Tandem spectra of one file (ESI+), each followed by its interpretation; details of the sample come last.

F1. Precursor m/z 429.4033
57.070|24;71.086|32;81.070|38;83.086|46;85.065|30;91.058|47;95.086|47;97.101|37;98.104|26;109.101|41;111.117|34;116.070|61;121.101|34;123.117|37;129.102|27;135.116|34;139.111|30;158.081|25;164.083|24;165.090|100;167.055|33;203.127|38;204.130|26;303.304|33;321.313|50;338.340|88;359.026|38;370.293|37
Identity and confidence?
Mass differences fit C3H9NO2 to 338.340. Low-mass fragments fit 135.116 C10H15+, 129.102 C6H13N2O+, 116.070 C5H10NO2+, 111.117 C8H15+, 109.101 C8H13+, 97.101 C7H13+, 95.086 C7H11+, 85.065 C5H9O+, 83.086 C6H11+, 81.070 C6H9+, 71.086 C5H11+, 57.070 C4H9+. Ranked ion formulas (unconfirmed): C25H53N2O3+ (71% of fragment height). RT 8.0 min.

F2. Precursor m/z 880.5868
67.055|10 "C5H7+";69.070|14 "C5H9+";81.070|23 "C6H9+";83.086|20 "C6H11+";86.097|27;93.070|6 "C7H9+";95.086|35 "C7H11+";97.101|19 "C7H13+";104.107|9;109.101|21 "C8H13+";111.117|12 "C8H15+";121.101|22;123.117|12;135.116|20 "C10H15+";146.981|55;149.132|10 "C11H17+";184.073|100 "C5H15NO4P+";185.076|14;247.241|8 "C18H31+";265.252|20 "C18H33O+";286.989|63;305.979|11;509.202|7;549.487|6 "C35H65O4+";571.467|12;603.533|40 "C39H71O4+";604.536|16;793.471|7
Best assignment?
Best ion formula, uncertain: C45H87NO13P+. Confidence 0.67. RT 8.0 min.

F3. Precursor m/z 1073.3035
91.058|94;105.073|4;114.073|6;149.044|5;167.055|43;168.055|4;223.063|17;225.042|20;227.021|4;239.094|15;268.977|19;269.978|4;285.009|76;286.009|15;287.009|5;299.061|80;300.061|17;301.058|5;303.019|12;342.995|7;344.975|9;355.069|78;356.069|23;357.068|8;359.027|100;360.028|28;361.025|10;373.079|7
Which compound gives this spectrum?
Likely siloxane background ion. Confidence 0.95. RT 8.0 min.

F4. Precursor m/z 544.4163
57.070|6 "C4H9+";71.086|6 "C5H11+";81.070|4;83.086|3;85.101|5 "C6H13+";91.054|60 "C7H7+";95.086|5 "C7H11+";105.070|16 "C8H9+";109.101|3;119.085|7 "C9H11+";123.116|3;141.000|5 "C6H5O2S+";219.047|5 "C12H11O2S+";281.157|4;295.172|7 "C17H27O2S+";359.203|7 "C22H31O2S+ (loss of C12H27N)";373.218|21 "C23H33O2S+ (loss of C11H25N)";374.222|4;387.233|5;527.390|100 "C34H55O2S+ (loss of NH3)";528.394|33
Annotation?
C34H58NO2S+; most likely C34H54O2S as [M+NH4]+. No structure assigned. Confidence 0.78. RT 8.0 min.
Possible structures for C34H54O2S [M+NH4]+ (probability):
- CCCCCCCCCCCc1ccc(S(=O)(=O)c2ccc(CCCCCCCCCCC)cc2)cc1 (in silico), p=12%
- none of these, p=88%

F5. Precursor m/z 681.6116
60.081|7 "C3H10N+";70.066|21 "C4H8N+";83.086|3;95.086|3;97.101|4;109.101|4;115.086|50 "C5H11N2O+";116.070|45 "C5H10NO2+";118.050|10 "C4H8NO3+";119.085|6 "C9H11+";121.101|3;123.117|4;184.073|4;333.289|3;338.268|100 "C20H36NO3+";339.272|14;351.300|4;352.281|5;356.278|3;366.299|7 "C22H40NO3+";397.341|16 "C23H45N2O3+";681.612|48 "precursor"
What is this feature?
C41H81N2O5+; most likely C41H80N2O5 as [M+H]+. No structure assigned. Class: Carboxylic acids and derivatives. Confidence 0.92. RT 8.0 min.
Possible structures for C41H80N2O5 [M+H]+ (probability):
- 5-amino-2-(8-icosanoyloxyhexadecanoylamino)pentanoic acid, CCCCCCCCCCCCCCCCCCCC(=O)OC(CCCCCCCC)CCCCCCC(=O)NC(CCCN)C(=O)O, p=13%
- CCCCCCCCCCCCCCCCCC(=O)OC(CCCCCCCCC)CCCCCCCC(=O)NC(CCCN)C(=O)O, p=10%
- CCCCCCCCCCCCCCCCCC(=O)OC(CCCCCCCCCCCCCCC)CC(=O)NC(CCCN)C(=O)O, p=5%
- CCCCCCCCCCCCCCCCCCCCC(=O)OC(CCCCCCC)CCCCCCC(=O)NC(CCCN)C(=O)O, p=5%
- none of these, p=67%

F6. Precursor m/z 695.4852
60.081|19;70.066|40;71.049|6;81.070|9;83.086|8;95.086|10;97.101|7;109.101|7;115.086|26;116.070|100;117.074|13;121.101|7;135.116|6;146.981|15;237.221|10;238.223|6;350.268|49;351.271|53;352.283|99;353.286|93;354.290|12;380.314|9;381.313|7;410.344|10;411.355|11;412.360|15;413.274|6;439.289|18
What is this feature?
Low-mass fragments fit 135.116 C10H15+, 116.070 C5H10NO2+, 115.086 C5H11N2O+, 109.101 C8H13+, 97.101 C7H13+, 95.086 C7H11+, 83.086 C6H11+, 81.070 C6H9+, 71.049 C4H7O+, 70.066 C4H8N+, 60.081 C3H10N+. Possible markers: 70.066 (proline immonium). RT 8.0 min.

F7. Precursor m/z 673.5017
69.034|10 "C4H5O+";71.086|4 "C5H11+";81.070|7 "C6H9+";95.086|7 "C7H11+";99.080|4 "C6H11O+";109.065|7 "C7H9O+";109.101|4;121.101|4;123.117|6;137.068|96;155.069|5 "C8H11O3+";165.127|22 "C11H17O+";235.169|13 "C15H23O2+";291.231|100 "C19H31O2+";292.234|13;309.241|6 "C19H33O3+";347.257|5 "C22H35O3+";365.268|6 "C22H37O4+";559.467|6;655.534|4;656.524|4
Which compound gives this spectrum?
Tentatively CCCCCc1cc(C)c(CCCCCCCCC(=O)OCC(CO)OC(=O)CCCCCCCCc2oc(CCCCC)cc2C)o1 or a related isomer (C41H68O7, [M+H]+). Class: Fatty Acyls. Confidence 0.52. RT 8.0 min.
Possible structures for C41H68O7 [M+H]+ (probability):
- CCCCCc1cc(C)c(CCCCCCCCC(=O)OCC(CO)OC(=O)CCCCCCCCc2oc(CCCCC)cc2C)o1, p=41%
- CCCCCc1cc(C)c(CCCCCCCCC(=O)OCC(CO)OC(=O)CCCCCCCCCCc2oc(CCC)cc2C)o1, p=4%
- none of these, p=55%

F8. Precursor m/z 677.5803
70.066|24 "C4H8N+";95.086|3;115.086|100 "C5H11N2O+";116.070|9 "C5H10NO2+";116.090|3;133.096|3;184.073|17 "C9H12O4+•";359.305|5 "C23H39N2O+";377.315|7 "C23H41N2O2+";378.298|5;395.326|3
What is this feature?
Tentatively CCCC=CCC=CCCCCCCCC(=O)OC(CCCCCCCCCCC)CCCCCCCC(=O)NC(CCCN)C(=O)O or a related isomer (C41H76N2O5, [M+H]+). Confidence 0.53. RT 8.0 min.

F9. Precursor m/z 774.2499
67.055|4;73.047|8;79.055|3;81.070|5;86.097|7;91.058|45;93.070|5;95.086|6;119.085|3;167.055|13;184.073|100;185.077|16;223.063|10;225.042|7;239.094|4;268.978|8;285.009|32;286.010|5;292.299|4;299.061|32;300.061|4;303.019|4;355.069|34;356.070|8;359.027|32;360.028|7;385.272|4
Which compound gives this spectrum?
Likely siloxane background ion. Confidence 0.95. RT 8.0 min.

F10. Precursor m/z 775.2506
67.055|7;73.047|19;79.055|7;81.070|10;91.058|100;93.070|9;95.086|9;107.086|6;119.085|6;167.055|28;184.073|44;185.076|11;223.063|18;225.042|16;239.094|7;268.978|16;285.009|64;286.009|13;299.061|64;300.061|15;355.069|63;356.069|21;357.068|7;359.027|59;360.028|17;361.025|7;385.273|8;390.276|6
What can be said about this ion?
Likely siloxane background ion. Confidence 0.95. RT 8.0 min.

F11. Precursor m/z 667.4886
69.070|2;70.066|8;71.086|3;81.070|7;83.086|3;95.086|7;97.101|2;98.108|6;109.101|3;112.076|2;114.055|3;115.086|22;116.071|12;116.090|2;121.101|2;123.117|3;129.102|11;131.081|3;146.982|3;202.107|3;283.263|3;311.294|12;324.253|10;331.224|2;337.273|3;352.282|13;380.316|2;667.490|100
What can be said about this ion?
Low-mass fragments fit 131.081 C5H11N2O2+, 129.102 C6H13N2O+, 116.071 C5H10NO2+, 115.086 C5H11N2O+, 114.055 C5H8NO2+, 112.076 C6H10NO+, 109.101 C8H13+, 97.101 C7H13+, 95.086 C7H11+, 83.086 C6H11+, 81.070 C6H9+, 71.086 C5H11+, 70.066 C4H8N+, 69.070 C5H9+. Possible markers: 70.066 (proline immonium). RT 8.0 min.

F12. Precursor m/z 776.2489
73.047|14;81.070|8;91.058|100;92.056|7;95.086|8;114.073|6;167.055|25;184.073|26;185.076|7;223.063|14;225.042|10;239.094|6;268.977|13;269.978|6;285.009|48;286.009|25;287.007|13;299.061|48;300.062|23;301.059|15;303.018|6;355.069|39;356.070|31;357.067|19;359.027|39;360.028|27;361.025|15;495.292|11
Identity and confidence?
Likely siloxane background ion. Confidence 0.95. RT 8.1 min.

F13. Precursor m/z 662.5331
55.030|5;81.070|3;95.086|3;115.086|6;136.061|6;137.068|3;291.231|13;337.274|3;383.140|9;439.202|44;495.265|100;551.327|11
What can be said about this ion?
Best ion formula, uncertain: C40H72NO6+. Another ion of the same compound would help confirm this. Some main peaks are unassigned, so the spectrum may be mixed. RT 8.1 min.

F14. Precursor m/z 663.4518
55.030|7;57.070|3;115.086|4;291.231|6;383.140|9 "C22H24O4P+";439.202|46 "C26H32O4P+";440.206|9;495.265|100 "C30H40O4P+ (loss of C12H24)";496.268|24;551.327|11 "C34H48O4P+ (loss of C8H16)";552.331|3
Best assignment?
[M+H]+ of C42H63O4P, probably Tris(2,4-di-tert-butylphenyl)phosphate, CC(C)(C)c1ccc(OP(=O)(Oc2ccc(C(C)(C)C)cc2C(C)(C)C)Oc2ccc(C(C)(C)C)cc2C(C)(C)C)c(C(C)(C)C)c1. Class: Organic phosphoric acids and derivatives. Confidence 0.81. RT 8.1 min.
Possible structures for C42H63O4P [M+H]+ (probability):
- Tris(2,4-di-tert-butylphenyl)phosphate, CC(C)(C)c1ccc(OP(=O)(Oc2ccc(C(C)(C)C)cc2C(C)(C)C)Oc2ccc(C(C)(C)C)cc2C(C)(C)C)c(C(C)(C)C)c1, p=81%
- none of these, p=19%

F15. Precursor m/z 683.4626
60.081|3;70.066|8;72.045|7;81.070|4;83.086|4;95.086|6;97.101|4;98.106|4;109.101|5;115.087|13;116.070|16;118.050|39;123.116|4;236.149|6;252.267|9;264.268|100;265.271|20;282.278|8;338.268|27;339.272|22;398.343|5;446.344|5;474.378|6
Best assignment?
Best ion formula, uncertain: C40H68KO6+. Another ion of the same compound would help confirm this. Some main peaks are unassigned, so the spectrum may be mixed. RT 8.1 min.

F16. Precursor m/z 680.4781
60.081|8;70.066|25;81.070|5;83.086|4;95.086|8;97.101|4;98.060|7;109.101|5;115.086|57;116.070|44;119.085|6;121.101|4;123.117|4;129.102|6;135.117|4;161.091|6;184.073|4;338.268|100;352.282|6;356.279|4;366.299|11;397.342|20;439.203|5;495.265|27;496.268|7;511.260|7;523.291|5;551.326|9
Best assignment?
Ion formula C42H67NO4P+; adduct and structure open. Another ion of the same compound would help confirm this. RT 8.1 min.

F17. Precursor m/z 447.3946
57.071|27 "C4H9+";71.086|36 "C5H11+";82.990|100 "H4O3P+";85.101|27 "C6H13+";98.108|3;149.023|7
Best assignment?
C26H56O3P+; most likely C26H55O3P as [M+H]+. No structure assigned. Confidence 0.88. RT 8.1 min.
Possible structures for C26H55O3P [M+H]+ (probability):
- ditridecyl hydrogen phosphite, CCCCCCCCCCCCCOP(O)OCCCCCCCCCCCCC, p=30%
- bis(11-methyldodecyl) hydrogen phosphite, CC(C)CCCCCCCCCCOP(O)OCCCCCCCCCCC(C)C, p=7%
- octyl bis(3,5,5-trimethylhexyl) phosphite, CCCCCCCCOP(OCCC(C)CC(C)(C)C)OCCC(C)CC(C)(C)C, p=4%
- decyl dioctyl phosphite, CCCCCCCCCCOP(OCCCCCCCC)OCCCCCCCC, p=4%
- CC(C)CCCCCCCOP(OCCCCCC(C)C)OCCCCCC(C)C (in silico), p=3%
- none of these, p=52%

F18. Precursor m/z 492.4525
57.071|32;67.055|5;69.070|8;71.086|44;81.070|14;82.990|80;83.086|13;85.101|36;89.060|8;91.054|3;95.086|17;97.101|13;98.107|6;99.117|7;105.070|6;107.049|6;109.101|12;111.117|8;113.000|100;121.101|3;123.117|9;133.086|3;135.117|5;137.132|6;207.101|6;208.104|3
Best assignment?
Low-mass fragments fit 137.132 C10H17+, 135.117 C10H15+, 111.117 C8H15+, 109.101 C8H13+, 107.049 C7H7O+, 105.070 C8H9+, 99.117 C7H15+, 97.101 C7H13+, 95.086 C7H11+, 89.060 C4H9O2+, 85.101 C6H13+, 83.086 C6H11+, 81.070 C6H9+, 71.086 C5H11+, 69.070 C5H9+, 67.055 C5H7+, 57.071 C4H9+. RT 8.1 min.

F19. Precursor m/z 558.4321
57.070|8 "C4H9+";71.086|8 "C5H11+";81.070|5 "C6H9+";83.086|4;85.101|7 "C6H13+";91.054|55 "C7H7+";95.086|4 "C7H11+";97.101|4;98.107|4;105.070|18 "C8H9+";119.085|7 "C9H11+";123.117|3;133.101|3;141.000|6 "C6H5O2S+";219.046|5;311.294|4;312.295|5;373.218|18 "C23H33O2S+ (loss of C12H27N)";374.221|4;387.234|21 "C24H35O2S+ (loss of C11H25N)";541.406|100 "C35H57O2S+ (loss of NH3)";542.409|29
What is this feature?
Best ion formula, uncertain: C35H60NO2S+. Confidence 0.59. RT 8.1 min.
Possible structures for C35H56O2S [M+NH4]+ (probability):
- CCCCCCCCCCCCc1ccc(S(=O)(=O)c2ccc(CCCCCCCCCCC)cc2)cc1 (in silico), p=17%
- none of these, p=83%

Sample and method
Organism or sample type: Mus musculus
MS platform: Q Exactive Plus
Material: cells
Treatment: acetamiprid
Strain: Neuro-2a
Data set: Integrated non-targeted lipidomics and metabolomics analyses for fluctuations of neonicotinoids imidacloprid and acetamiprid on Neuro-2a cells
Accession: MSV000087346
